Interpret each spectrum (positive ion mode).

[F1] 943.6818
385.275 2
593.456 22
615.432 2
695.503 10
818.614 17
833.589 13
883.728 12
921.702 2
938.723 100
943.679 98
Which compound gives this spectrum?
Best ion formula, uncertain: C61H92NaO6+. Another ion of the same compound would help confirm this. Retention 9.5 min.

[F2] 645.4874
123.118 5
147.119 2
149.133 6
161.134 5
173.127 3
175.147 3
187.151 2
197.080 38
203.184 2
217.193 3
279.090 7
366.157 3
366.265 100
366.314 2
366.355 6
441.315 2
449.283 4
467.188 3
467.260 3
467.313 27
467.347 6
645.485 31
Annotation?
Fragments with one fitting formula: 149.133 C11H17+, 123.118 C9H15+. Retention 9.5 min.

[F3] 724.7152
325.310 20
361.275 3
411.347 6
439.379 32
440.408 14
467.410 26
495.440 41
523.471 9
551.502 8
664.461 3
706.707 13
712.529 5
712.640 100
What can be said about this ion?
Best ion formula, uncertain: C46H94NO4+. Retention 9.4 min.

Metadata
Species: Mus musculus
Sample: material: retinal tissue; genotype: wild type; time: 1 year old
Dataset: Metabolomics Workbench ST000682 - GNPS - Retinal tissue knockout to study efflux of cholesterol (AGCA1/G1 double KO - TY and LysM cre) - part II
